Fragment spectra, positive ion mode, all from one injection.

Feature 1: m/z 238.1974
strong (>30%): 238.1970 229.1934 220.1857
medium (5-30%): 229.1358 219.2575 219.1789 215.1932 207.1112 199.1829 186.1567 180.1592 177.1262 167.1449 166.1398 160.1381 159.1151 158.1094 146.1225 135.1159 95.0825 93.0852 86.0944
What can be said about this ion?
Mass differences fit H2O to 220.1857. Elutes at 222 s.

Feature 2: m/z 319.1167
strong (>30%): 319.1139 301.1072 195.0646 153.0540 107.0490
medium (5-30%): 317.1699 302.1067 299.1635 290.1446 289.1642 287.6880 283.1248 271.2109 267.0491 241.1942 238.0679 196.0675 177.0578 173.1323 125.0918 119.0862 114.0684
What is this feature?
Candidate ion formulas, none certain: C17H19O6+ (score 0.96, explains 41%). Top candidate: [M+H]+ of C17H18O6. Under C17H19O6+: fragments: 301.1072 C17H17O5+, 195.0646 C10H11O4+, 173.1323 C13H17+, 153.0540 C8H9O3+, 107.0490 C7H7O+. Elutes at 232 s.

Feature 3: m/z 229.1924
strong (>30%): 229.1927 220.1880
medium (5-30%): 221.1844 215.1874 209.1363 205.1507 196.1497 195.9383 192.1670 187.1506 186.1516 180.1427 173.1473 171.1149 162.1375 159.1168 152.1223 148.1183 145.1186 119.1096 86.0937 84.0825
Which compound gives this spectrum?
Unassigned. Elutes at 222 s.

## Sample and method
Sample origin: Mus musculus
Instrument: maXis
Preparation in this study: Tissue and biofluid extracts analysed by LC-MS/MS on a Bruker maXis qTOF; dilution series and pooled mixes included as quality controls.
Treatment: saline, Streptococcus
Material: feces
Project: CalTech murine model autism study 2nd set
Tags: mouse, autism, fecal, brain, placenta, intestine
